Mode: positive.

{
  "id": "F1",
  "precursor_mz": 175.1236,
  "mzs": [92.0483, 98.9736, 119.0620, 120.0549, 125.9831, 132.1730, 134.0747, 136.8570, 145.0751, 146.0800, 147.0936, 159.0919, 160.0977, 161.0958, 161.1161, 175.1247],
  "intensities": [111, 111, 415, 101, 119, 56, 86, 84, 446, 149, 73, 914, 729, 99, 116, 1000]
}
C11H15N2+; most likely C11H14N2 as [M+H]+. No structure assigned. Elutes at 146 s.
Peak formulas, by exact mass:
92.0483 = C6H6N+ loss of C5H9N
119.0620 = C7H7N2+ loss of C4H8
145.0751 = C9H9N2+ loss of C2H6
159.0919 = C10H11N2+ loss of CH4
175.1247 = precursor
Possible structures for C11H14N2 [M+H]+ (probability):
2-tert-butyl-1H-benzimidazole, CC(C)(C)c1nc2ccccc2[nH]1 20%
none of these 80%

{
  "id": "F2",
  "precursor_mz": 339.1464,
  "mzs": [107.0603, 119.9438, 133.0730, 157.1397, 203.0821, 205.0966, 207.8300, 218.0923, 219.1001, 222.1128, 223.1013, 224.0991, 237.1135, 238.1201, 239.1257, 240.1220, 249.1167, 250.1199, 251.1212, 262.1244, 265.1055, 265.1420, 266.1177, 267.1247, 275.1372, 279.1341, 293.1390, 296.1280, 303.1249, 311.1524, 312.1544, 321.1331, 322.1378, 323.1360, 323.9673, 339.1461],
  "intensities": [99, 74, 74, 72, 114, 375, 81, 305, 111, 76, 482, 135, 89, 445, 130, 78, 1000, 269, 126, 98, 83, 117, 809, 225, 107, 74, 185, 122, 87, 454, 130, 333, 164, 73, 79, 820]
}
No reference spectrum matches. Candidate ion formulas, none certain: C17H24ClN2O3+ 0.34. Mass differences fit CO to 311.1524. Elutes at 153 s.

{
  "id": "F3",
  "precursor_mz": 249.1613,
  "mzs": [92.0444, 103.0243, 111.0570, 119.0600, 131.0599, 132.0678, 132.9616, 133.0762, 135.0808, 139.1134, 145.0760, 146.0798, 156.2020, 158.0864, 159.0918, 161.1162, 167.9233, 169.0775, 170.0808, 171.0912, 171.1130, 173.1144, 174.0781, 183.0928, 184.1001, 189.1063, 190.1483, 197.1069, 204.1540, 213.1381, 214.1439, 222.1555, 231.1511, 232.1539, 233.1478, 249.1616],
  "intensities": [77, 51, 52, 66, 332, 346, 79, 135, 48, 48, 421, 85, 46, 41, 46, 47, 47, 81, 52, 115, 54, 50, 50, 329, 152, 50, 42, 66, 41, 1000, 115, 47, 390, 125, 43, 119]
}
Best ion formula, uncertain: C14H21N2O2+. This ion alone may not settle the call. Elutes at 157 s.
Peak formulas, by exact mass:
111.0570 = C5H7N2O+ loss of C9H14O
119.0600 = C7H7N2+ loss of C7H14O2
131.0599 = C8H7N2+ loss of C6H14O2
133.0762 = C8H9N2+ loss of C6H12O2
135.0808 = C9H11O+ loss of C5H10N2O
139.1134 = C9H15O+ loss of C5H6N2O
145.0760 = C9H9N2+ loss of C5H12O2
159.0918 = C10H11N2+ loss of C4H10O2
169.0775 = C11H9N2+ loss of C3H12O2
171.0912 = C11H11N2+ loss of C3H10O2
171.1130 = C8H15N2O2+ loss of C6H6
183.0928 = C12H11N2+ loss of C2H10O2
197.1069 = C13H13N2+ loss of CH8O2
213.1381 = C14H17N2+ loss of 2 H2O
231.1511 = C14H19N2O+ loss of H2O
249.1616 = precursor

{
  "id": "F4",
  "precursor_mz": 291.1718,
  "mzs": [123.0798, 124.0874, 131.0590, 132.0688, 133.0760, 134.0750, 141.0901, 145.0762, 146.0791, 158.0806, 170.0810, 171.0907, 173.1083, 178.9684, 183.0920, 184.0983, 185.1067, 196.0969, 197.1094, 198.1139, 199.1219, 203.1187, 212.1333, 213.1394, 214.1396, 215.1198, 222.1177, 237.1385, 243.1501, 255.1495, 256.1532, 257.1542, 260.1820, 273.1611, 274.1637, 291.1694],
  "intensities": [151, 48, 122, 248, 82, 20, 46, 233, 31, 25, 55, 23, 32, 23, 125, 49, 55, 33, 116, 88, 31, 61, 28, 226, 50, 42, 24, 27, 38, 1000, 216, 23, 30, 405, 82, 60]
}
C16H23N2O3+; most likely C16H22N2O3 as [M+H]+. No structure assigned. Elutes at 158 s.
Peak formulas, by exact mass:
123.0798 = C8H11O+ loss of C8H12N2O2
131.0590 = C8H7N2+ loss of C8H16O3
133.0760 = C8H9N2+ loss of C8H14O3
141.0901 = C8H13O2+ loss of C8H10N2O
145.0762 = C9H9N2+ loss of C7H14O3
170.0810 = C8H12NO3+ loss of C8H11N
185.1067 = C12H13N2+ loss of C4H10O3
197.1094 = C13H13N2+ loss of C3H10O3
198.1139 = C10H16NO3+ loss of C6H7N
203.1187 = C12H15N2O+ loss of C4H8O2
213.1394 = C14H17N2+ loss of C2H6O3
215.1198 = C13H15N2O+ loss of C3H8O2
255.1495 = C16H19N2O+ loss of 2 H2O
273.1611 = C16H21N2O2+ loss of H2O
291.1694 = precursor

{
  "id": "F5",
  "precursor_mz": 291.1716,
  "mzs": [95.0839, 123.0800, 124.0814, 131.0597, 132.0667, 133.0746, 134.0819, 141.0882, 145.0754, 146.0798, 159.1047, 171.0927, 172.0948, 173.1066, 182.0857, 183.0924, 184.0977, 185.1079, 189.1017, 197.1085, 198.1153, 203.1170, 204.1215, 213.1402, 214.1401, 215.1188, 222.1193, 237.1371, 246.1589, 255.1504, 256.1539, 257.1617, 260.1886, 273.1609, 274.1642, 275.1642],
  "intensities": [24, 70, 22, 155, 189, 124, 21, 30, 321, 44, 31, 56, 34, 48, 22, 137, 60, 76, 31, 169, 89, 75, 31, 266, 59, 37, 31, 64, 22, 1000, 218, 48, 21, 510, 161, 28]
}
C16H23N2O3+; most likely C16H22N2O3 as [M+H]+. No structure assigned. Elutes at 159 s.
Peak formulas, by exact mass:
123.0800 = C8H11O+ loss of C8H12N2O2
131.0597 = C8H7N2+ loss of C8H16O3
132.0667 = C5H10NO3+ loss of C11H13N
133.0746 = C8H9N2+ loss of C8H14O3
145.0754 = C9H9N2+ loss of C7H14O3
171.0927 = C11H11N2+ loss of C5H12O3
173.1066 = C11H13N2+ loss of C5H10O3
185.1079 = C12H13N2+ loss of C4H10O3
197.1085 = C13H13N2+ loss of C3H10O3
203.1170 = C12H15N2O+ loss of C4H8O2
213.1402 = C14H17N2+ loss of C2H6O3
237.1371 = C16H17N2+ loss of 3 H2O
255.1504 = C16H19N2O+ loss of 2 H2O
273.1609 = C16H21N2O2+ loss of H2O

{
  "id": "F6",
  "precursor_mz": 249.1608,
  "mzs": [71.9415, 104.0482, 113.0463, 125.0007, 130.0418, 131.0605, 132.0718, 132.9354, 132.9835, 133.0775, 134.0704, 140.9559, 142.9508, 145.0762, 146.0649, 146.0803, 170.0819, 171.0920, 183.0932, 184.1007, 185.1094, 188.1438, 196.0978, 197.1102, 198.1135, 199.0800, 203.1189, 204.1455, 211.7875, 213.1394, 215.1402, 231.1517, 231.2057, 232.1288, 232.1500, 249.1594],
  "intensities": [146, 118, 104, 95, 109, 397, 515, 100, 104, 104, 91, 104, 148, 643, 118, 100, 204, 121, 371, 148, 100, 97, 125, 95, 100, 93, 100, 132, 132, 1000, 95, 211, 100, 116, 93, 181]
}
Best ion formula, uncertain: C14H21N2O2+. This ion alone may not settle the call. Elutes at 160 s.
Peak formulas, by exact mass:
104.0482 = C7H6N+ loss of C7H15NO2
131.0605 = C8H7N2+ loss of C6H14O2
145.0762 = C9H9N2+ loss of C5H12O2
171.0920 = C11H11N2+ loss of C3H10O2
183.0932 = C12H11N2+ loss of C2H10O2
185.1094 = C12H13N2+ loss of C2H8O2
188.1438 = C13H18N+ loss of CH3NO2
203.1189 = C12H15N2O+ loss of C2H6O
213.1394 = C14H17N2+ loss of 2 H2O
231.1517 = C14H19N2O+ loss of H2O
249.1594 = precursor

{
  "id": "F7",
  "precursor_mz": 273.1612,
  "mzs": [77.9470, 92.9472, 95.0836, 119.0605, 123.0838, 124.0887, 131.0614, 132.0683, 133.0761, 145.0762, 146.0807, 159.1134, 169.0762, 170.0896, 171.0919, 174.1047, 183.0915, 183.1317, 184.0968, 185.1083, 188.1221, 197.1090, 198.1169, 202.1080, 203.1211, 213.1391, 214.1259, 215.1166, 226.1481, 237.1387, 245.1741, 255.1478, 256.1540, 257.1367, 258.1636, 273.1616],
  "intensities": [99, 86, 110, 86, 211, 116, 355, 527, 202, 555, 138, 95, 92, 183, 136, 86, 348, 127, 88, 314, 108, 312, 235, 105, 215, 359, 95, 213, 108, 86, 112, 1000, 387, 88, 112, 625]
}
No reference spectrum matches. Candidate ion formulas, none certain: C16H21N2O2+ 0.61. If right, neutral C16H20N2O2, [M+H]+. If C16H21N2O2+: peaks explained: 255.1478 C16H19N2O+, 237.1387 C16H17N2+, 215.1166 C13H15N2O+, 213.1391 C14H17N2+, 197.1090 C13H13N2+, 185.1083 C12H13N2+, 183.0915 C12H11N2+, 171.0919 C11H11N2+, 169.0762 C11H9N2+, 159.1134 C7H15N2O2+, 145.0762 C9H9N2+, 133.0761 C8H9N2+, 131.0614 C8H7N2+, 119.0605 C7H7N2+. Mass differences fit C2H4O2 to 213.1391. Elutes at 160 s.

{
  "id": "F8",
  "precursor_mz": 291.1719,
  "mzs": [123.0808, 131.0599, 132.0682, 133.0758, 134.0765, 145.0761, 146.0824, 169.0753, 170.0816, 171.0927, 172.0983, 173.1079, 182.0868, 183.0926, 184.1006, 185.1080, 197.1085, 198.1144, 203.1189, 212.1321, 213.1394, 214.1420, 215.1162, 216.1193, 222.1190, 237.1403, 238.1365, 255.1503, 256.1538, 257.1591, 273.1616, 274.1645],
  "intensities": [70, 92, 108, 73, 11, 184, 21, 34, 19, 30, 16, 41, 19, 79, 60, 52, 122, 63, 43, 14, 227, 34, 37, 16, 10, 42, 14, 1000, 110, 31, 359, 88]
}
C16H23N2O3+; most likely C16H22N2O3 as [M+H]+. No structure assigned. Elutes at 160 s.
Peak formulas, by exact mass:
123.0808 = C8H11O+ loss of C8H12N2O2
131.0599 = C8H7N2+ loss of C8H16O3
133.0758 = C8H9N2+ loss of C8H14O3
145.0761 = C9H9N2+ loss of C7H14O3
173.1079 = C11H13N2+ loss of C5H10O3
185.1080 = C12H13N2+ loss of C4H10O3
197.1085 = C13H13N2+ loss of C3H10O3
198.1144 = C10H16NO3+ loss of C6H7N
203.1189 = C12H15N2O+ loss of C4H8O2
213.1394 = C14H17N2+ loss of C2H6O3
237.1403 = C16H17N2+ loss of 3 H2O
255.1503 = C16H19N2O+ loss of 2 H2O
273.1616 = C16H21N2O2+ loss of H2O

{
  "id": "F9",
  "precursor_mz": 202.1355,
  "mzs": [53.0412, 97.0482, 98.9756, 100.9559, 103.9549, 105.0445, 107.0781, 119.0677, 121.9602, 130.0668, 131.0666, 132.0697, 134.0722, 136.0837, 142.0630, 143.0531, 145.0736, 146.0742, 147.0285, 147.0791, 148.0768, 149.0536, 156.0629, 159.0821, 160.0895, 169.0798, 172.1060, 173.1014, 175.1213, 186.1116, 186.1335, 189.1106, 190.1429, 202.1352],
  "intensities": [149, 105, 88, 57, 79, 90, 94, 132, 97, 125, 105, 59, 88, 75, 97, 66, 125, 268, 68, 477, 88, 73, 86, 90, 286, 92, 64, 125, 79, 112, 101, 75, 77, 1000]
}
Best ion formula, uncertain: C12H16N3+. This scan alone may not settle the call. Elutes at 169 s.

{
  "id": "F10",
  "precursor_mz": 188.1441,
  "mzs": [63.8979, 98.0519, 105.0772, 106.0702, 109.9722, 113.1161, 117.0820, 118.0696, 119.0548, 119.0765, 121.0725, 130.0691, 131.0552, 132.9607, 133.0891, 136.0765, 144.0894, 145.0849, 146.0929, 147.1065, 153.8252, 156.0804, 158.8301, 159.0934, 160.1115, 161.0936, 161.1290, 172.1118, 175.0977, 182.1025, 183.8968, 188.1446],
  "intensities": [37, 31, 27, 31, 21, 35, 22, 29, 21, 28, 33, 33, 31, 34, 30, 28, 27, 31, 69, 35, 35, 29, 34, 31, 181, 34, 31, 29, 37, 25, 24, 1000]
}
Best ion formula, uncertain: C13H18N+. This scan alone may not settle the call. Elutes at 184 s.

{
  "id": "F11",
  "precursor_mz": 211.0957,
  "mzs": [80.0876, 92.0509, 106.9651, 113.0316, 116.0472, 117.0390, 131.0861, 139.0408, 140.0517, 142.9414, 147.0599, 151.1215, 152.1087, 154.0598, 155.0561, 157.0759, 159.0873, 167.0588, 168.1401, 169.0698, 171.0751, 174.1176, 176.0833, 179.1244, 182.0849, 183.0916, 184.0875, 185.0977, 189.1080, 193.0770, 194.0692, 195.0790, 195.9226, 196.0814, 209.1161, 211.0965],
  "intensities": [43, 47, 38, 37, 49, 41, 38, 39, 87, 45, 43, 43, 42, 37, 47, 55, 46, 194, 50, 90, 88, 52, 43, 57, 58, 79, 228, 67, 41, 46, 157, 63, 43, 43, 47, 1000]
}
C12H11N4+; most likely C12H10N4 as [M+H]+. No structure assigned. Elutes at 186 s.

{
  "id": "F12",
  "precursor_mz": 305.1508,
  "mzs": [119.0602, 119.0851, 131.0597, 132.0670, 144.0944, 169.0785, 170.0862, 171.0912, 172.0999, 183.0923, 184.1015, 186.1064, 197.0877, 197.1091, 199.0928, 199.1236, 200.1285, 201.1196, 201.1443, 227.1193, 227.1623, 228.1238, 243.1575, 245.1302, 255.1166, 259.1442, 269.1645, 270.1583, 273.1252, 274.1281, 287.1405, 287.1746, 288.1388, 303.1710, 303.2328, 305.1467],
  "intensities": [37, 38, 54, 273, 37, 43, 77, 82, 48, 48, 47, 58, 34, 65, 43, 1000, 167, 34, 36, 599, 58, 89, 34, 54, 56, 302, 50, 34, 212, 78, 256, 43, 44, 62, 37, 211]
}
C16H21N2O4+; most likely C16H20N2O4 as [M+H]+. No structure assigned. Elutes at 189 s.
Peak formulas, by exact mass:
131.0597 = C8H7N2+ loss of C8H14O4
132.0670 = C5H10NO3+ loss of C11H11NO
171.0912 = C11H11N2+ loss of C5H10O4
183.0923 = C12H11N2+ loss of C4H10O4
197.1091 = C13H13N2+ loss of C3H8O4
199.1236 = C13H15N2+ loss of C3H6O4
227.1193 = C14H15N2O+ loss of C2H6O3
245.1302 = C14H17N2O2+ loss of C2H4O2
259.1442 = C15H19N2O2+ loss of CH2O2
273.1252 = C15H17N2O3+ loss of CH4O
287.1405 = C16H19N2O3+ loss of H2O
305.1467 = precursor

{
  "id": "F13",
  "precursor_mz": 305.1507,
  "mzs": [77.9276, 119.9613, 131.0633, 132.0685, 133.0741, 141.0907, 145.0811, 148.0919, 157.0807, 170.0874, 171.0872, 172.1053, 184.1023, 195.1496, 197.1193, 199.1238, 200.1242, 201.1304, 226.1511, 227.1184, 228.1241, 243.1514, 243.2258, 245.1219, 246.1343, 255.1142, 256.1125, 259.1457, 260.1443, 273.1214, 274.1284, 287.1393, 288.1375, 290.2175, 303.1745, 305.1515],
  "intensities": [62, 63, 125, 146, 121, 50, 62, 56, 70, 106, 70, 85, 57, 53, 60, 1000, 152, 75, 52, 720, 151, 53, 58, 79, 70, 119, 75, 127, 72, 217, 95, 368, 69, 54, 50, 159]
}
C16H21N2O4+; most likely C16H20N2O4 as [M+H]+. No structure assigned. Elutes at 191 s.
Peak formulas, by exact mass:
141.0907 = C8H13O2+ loss of C8H8N2O2
199.1238 = C13H15N2+ loss of C3H6O4
227.1184 = C14H15N2O+ loss of C2H6O3
243.1514 = C15H19N2O+ loss of CH2O3
255.1142 = C15H15N2O2+ loss of CH6O2
259.1457 = C15H19N2O2+ loss of CH2O2
273.1214 = C15H17N2O3+ loss of CH4O
287.1393 = C16H19N2O3+ loss of H2O
305.1515 = precursor

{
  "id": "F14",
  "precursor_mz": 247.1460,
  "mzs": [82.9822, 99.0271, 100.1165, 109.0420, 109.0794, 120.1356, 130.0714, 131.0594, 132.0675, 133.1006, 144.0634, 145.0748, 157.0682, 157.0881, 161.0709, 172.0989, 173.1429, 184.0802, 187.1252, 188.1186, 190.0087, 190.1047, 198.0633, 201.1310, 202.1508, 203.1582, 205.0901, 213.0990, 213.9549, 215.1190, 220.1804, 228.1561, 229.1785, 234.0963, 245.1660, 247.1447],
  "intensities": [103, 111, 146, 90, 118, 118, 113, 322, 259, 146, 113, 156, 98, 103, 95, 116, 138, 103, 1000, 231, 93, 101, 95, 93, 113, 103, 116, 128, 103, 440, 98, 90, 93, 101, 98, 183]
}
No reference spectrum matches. Candidate ion formulas, none certain: C11H23N2O2S+ 0.62. If right, neutral C11H22N2O2S, [M+H]+. If C11H23N2O2S+: fragment formulas: 215.1190 C10H19N2OS+, 203.1582 C10H23N2S+, 187.1252 C9H19N2S+, 184.0802 C9H14NOS+, 157.0682 C8H13OS+, 133.1006 C10H13+, 109.0420 C2H9N2OS+, 99.0271 C5H7S+. Mass differences fit CH4O to 215.1190, CO2 to 203.1582, C2H4O2 to 187.1252. Elutes at 201 s.

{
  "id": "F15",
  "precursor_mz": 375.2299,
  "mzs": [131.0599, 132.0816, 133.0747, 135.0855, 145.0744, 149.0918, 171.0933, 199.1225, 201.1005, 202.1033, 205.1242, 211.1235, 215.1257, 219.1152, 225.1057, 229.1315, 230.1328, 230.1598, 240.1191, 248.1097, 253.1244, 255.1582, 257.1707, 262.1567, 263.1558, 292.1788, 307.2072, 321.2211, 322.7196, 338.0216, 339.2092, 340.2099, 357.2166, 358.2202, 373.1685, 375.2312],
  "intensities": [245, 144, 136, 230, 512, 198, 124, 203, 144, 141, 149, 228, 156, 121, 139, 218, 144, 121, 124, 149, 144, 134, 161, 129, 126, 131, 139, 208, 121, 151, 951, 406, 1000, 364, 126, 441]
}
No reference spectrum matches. Candidate ion formulas, none certain: C18H35N2O4S+ 0.30. Mass differences fit 2 H2O to 339.2092. Elutes at 204 s.

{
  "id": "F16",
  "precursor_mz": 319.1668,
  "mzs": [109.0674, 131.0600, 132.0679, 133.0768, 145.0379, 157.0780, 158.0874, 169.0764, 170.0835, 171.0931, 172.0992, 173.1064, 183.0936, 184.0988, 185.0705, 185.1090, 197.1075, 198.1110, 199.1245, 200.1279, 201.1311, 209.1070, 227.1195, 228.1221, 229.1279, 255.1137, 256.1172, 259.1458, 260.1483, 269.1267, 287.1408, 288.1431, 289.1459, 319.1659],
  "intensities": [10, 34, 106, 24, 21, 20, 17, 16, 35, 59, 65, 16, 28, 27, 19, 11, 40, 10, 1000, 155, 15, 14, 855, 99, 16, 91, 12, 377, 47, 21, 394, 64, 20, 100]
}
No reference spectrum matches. No confident formula. Mass differences fit CH4O to 287.1408, C2H4O2 to 259.1458. Elutes at 217 s.

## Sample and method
Acquired on: impact
Preparation in this study: Sea surface water extracted on C18 or carbon solid phase; aerosol collected as sea spray; injections of 5-20 uL; reversed-phase LC on Bruker maXis Impact QTOF.
Study design: Marine sea surface water and sea spray aerosol samples were collected over a period of weeks in a mesocosm-type study (CAICE). Surface water was extracted on C18 or carbon (CARB) solid-phase filters and compared with aerosol samples by LC-MS.
Method: injection 20 uL
Extract: carbon solid-phase filter
Material: sea surface water
Dataset: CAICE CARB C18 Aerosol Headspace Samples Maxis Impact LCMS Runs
Tags: CAICE
